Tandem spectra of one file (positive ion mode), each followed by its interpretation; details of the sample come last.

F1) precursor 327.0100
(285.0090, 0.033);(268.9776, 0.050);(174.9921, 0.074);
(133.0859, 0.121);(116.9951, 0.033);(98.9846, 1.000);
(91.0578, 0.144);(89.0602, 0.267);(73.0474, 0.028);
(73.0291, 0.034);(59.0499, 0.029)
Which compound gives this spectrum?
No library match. No formula scored well. Small ions: 89.0602 C4H9O2+. Retention 10.0 min.

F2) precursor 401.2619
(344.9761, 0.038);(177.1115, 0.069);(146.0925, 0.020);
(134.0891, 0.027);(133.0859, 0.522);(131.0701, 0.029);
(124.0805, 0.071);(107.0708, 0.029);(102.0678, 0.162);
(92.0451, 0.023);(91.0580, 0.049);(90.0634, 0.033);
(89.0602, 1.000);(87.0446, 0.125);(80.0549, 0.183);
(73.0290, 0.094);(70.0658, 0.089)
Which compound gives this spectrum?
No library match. No formula scored well. Small ions: 89.0602 C4H9O2+, 87.0446 C4H7O2+, 73.0290 C3H5O2+, 70.0658 C4H8N+. Retention 10.0 min.

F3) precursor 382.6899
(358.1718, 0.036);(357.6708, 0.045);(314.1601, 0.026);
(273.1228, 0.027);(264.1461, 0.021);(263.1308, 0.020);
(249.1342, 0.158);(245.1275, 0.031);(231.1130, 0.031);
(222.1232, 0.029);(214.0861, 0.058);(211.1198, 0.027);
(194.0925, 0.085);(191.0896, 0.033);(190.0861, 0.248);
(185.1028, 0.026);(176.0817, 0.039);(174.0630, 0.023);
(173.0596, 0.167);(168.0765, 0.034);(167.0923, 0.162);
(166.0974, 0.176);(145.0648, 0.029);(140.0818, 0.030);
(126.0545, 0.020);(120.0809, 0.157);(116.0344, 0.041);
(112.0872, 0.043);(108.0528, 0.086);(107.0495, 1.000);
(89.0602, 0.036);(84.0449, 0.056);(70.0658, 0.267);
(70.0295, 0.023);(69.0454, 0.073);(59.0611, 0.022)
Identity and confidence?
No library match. No formula scored well. Small ions: 167.0923 C6H15O5+, 120.0809 C8H10N+, 107.0495 C7H7O+, 84.0449 C4H6NO+, 70.0658 C4H8N+, 69.0454 C3H5N2+. Retention 10.1 min.

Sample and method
Organism: Theonella swinhoei
Mass spectrometer: Q Exactive
Preparation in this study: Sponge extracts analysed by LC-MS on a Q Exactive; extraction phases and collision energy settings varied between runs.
Project: Theonella swinhoei (white chemotype)
Repository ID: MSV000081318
